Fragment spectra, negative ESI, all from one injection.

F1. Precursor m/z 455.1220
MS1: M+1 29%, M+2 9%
peaks = [(140.0170,9,"C6H6NOS-"),(143.0466,27,"C5H7N2O3-"),(146.0440,6),(182.0275,100,"C8H8NO2S-"),(182.0629,10),(210.0892,16,"C9H12N3O3-"),(255.0869,10),(272.0870,23,"C14H14N3OS-"),(272.0932,9),(281.7982,10)]
Annotation?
Ion formula probably C18H23N4O8S-. (p = 0.57). RT 266 s. Energy setting: 15.

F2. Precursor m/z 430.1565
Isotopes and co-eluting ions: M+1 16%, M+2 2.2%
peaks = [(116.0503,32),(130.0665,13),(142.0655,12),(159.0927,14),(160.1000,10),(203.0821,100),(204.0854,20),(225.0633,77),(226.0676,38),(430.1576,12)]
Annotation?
Unknown. RT 258 s. Energy setting: 15.

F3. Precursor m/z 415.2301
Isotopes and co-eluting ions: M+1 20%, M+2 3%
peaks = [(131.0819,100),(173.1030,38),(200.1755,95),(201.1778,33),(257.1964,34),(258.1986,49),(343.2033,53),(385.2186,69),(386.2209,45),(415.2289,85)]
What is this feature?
Not annotated. RT 270 s. Energy setting: 15.

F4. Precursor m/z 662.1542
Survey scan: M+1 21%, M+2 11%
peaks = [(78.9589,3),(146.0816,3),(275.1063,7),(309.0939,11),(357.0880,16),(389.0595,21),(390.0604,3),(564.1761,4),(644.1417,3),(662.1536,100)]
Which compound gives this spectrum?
Candidate ion formulas, none certain: C19H37NO22P- (100% of fragment height). RT 275 s. Energy setting: 15.

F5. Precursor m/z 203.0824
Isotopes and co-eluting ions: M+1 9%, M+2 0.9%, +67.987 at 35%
peaks = [(116.0500,100,"C8H6N- loss of C3H5NO2"),(117.0554,5),(130.0667,16,"C9H8N- loss of C2H3NO2"),(142.0648,28),(142.0697,8),(160.0954,7),(166.8637,7),(167.0598,8),(186.0516,8),(203.0796,17)]
What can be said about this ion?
Likely formula C11H12N2O2 ([M-H]-, ion C11H11N2O2-). A better scan would help confirm this. (p = 0.83). RT 260 s. Energy setting: 15.
Ranked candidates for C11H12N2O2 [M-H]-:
  Tryptophan, NC(Cc1c[nH]c2ccccc12)C(=O)O: 0.39
  not listed: 0.61

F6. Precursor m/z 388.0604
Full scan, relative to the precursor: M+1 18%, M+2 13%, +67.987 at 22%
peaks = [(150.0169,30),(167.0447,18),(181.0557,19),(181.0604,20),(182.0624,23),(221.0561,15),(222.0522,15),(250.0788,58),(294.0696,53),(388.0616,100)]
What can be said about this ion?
Candidate ion formulas, none certain: C17H14N3O6S- (84% of fragment height). RT 253 s. Energy setting: 15.

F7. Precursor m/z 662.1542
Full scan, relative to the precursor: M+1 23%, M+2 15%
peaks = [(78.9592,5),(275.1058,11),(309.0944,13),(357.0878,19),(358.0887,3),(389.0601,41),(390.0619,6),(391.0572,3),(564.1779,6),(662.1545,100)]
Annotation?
Candidate ion formulas, none certain: C22H38N3O14P2S- (97% of fragment height). Mass differences fit H3PO4 to 564.1779. RT 267 s. Energy setting: 15.

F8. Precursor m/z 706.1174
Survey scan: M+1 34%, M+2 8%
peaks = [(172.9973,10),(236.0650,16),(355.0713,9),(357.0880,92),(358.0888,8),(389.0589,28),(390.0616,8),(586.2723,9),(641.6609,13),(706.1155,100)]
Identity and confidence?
Candidate ion formulas, none certain: C30H29NO17P- (70% of fragment height). RT 277 s. Energy setting: 15.

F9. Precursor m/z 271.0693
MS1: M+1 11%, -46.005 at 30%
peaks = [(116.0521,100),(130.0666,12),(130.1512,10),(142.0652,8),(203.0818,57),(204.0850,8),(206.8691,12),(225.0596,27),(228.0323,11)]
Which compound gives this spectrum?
The ion is C12H12N2NaO4-. This ion alone may not settle the call. Much of the strong signal is not assigned to this ion. RT 262 s. Energy setting: 15.

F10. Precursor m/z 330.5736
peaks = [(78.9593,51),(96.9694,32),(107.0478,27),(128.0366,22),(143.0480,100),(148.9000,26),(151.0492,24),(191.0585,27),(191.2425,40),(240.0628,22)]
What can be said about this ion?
Reads as multiply charged ion. This ion alone may not settle the call. (p = 0.90). RT 274 s. Energy setting: 15.

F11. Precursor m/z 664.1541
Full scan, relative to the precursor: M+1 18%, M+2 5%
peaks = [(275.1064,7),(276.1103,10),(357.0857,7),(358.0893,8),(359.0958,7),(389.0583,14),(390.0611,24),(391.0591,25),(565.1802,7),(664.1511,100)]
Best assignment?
Candidate ion formulas, none certain: C26H36NO15P2- (100% of fragment height). RT 273 s. Energy setting: 15.

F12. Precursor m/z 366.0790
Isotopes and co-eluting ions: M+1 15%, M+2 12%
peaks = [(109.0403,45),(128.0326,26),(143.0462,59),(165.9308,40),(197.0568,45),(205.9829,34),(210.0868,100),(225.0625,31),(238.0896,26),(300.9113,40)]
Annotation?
Mass differences fit C2H8NO4P to 225.0625. RT 248 s. Energy setting: 15.

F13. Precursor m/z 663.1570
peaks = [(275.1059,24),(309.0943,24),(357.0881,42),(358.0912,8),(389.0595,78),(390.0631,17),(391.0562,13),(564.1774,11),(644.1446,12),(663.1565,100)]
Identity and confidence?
Not annotated. RT 269 s. Energy setting: 15.

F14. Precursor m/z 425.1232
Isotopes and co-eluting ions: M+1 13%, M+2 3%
peaks = [(107.0360,9),(134.0473,100,"C5H4N5-"),(135.0480,8),(425.1230,27,"precursor")]
Which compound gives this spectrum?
Likely formula C16H22N6O6S ([M-H]-, ion C16H21N6O6S-). (p = 0.75). RT 275 s. Energy setting: 15.
Ranked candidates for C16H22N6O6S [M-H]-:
  CC(=O)NC(CCSCC1OC(n2cnc3c(N)ncnc32)C(O)C1O)C(=O)O (in silico): 0.10
  not listed: 0.90

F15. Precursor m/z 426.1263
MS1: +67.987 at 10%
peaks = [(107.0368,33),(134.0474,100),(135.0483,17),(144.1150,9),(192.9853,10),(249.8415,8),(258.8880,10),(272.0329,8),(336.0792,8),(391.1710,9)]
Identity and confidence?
Likely formula C16H22N6O6S ([M-H]-, ion C16H21N6O6S-). What was isolated is the M+1 isotope of that ion. (p = 0.71). RT 278 s. Energy setting: 15.

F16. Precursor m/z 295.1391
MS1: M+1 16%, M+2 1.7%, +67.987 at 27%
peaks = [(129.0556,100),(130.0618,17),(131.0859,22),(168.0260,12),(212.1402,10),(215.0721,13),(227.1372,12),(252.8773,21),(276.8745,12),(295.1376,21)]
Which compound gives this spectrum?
Candidate ion formulas, none certain: C12H23O8- (29% of fragment height); C13H19N4O4- (56% of fragment height). RT 269 s. Energy setting: 15.

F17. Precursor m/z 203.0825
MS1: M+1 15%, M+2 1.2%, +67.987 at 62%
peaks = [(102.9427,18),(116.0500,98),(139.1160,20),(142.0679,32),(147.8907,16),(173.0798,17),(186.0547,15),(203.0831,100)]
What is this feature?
The ion is C11H11N2O2-. A better scan would help confirm this. RT 248 s. Energy setting: 15.

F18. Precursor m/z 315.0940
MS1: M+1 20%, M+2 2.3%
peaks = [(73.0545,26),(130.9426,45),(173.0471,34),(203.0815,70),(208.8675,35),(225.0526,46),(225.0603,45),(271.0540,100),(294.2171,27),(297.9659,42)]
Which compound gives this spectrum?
Unassigned. RT 257 s. Energy setting: 15.

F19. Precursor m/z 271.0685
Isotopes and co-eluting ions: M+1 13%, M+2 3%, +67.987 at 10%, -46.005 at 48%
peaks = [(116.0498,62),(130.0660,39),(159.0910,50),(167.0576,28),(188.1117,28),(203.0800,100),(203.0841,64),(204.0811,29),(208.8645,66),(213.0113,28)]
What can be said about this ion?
The ion is C12H12N2NaO4-. This ion alone may not settle the call. RT 249 s. Energy setting: 15.

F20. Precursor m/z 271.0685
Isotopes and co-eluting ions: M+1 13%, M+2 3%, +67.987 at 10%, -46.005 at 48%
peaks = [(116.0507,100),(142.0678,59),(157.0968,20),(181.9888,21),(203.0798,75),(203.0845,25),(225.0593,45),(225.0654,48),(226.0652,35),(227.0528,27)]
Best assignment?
The ion is C12H12N2NaO4-. This ion alone may not settle the call. RT 249 s. Energy setting: 15.

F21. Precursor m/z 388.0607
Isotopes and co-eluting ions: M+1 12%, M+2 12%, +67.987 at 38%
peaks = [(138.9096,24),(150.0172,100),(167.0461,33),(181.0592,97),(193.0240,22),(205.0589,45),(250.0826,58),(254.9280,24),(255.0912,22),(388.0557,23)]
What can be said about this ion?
Not annotated. RT 248 s. Energy setting: 15.

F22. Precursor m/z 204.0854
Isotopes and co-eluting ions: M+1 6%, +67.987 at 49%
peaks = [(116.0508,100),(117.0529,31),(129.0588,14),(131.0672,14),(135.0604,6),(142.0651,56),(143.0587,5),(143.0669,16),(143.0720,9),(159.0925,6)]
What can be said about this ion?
The ion is C11H11N2O2-. What was isolated is the M+1 isotope of that ion. RT 256 s. Energy setting: 15.

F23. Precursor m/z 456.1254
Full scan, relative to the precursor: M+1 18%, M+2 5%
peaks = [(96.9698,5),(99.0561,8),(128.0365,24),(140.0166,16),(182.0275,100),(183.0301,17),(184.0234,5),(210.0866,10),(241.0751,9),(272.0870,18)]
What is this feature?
Candidate ion formulas, none certain: C19H26N3O6S2- (91% of fragment height). RT 271 s. Energy setting: 15.

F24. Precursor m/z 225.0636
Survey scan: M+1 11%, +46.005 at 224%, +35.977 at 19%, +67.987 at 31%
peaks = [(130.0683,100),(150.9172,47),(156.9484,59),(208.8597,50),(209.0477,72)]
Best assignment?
The ion is C11H10N2NaO2-. This ion alone may not settle the call. Much of the strong signal is not assigned to this ion. RT 251 s. Energy setting: 15.

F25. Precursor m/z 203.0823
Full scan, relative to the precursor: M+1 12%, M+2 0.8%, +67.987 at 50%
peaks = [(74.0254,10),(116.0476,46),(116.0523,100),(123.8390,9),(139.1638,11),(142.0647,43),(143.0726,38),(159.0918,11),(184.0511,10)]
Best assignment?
The ion is C11H11N2O2-. A better scan would help confirm this. Much of the strong signal is not assigned to this ion. RT 253 s. Energy setting: 15.

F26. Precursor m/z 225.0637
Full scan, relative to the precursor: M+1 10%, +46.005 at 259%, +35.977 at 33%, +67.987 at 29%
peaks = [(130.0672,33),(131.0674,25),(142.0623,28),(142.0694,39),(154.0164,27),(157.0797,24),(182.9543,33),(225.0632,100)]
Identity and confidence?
The ion is C11H10N2NaO2-. This ion alone may not settle the call. RT 256 s. Energy setting: 15.

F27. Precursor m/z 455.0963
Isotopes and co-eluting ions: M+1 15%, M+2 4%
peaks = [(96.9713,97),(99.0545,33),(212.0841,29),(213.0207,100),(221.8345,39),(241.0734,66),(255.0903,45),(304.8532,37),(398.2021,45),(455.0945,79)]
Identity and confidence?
[M-H]- of C17H21N4O9P; best candidate, uncertain: flavin mononucleotide, Cc1cc2nc3c(O)nc(=O)nc-3n(CC(O)C(O)C(O)COP(=O)(O)O)c2cc1C. RT 279 s. Energy setting: 15.

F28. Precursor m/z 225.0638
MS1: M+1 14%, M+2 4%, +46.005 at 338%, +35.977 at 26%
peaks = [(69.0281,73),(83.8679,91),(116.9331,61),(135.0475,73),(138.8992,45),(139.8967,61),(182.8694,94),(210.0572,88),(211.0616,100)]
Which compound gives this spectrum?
The ion is C11H10N2NaO2-. This ion alone may not settle the call. Much of the strong signal is not assigned to this ion. RT 261 s. Energy setting: 15.

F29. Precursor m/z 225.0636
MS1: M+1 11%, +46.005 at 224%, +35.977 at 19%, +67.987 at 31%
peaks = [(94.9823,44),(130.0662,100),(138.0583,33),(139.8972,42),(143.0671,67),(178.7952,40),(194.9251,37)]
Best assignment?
The ion is C11H10N2NaO2-. This ion alone may not settle the call. Much of the strong signal is not assigned to this ion. RT 250 s. Energy setting: 15.

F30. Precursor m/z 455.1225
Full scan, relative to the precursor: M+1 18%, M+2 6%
peaks = [(78.9592,5),(99.0570,7,"C4H7N2O-"),(128.0348,16,"C5H6NO3-"),(143.0456,31,"C5H7N2O3-"),(182.0286,100,"C8H8NO2S-"),(184.0235,8,"C11H6NS-"),(186.8666,6),(210.0892,11,"C9H12N3O3-"),(241.0738,8),(272.0905,22)]
Best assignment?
Ion formula probably C18H23N4O8S-. (p = 0.57). RT 271 s. Energy setting: 15.

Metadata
Instrument: Waters SYNAPT G2-S
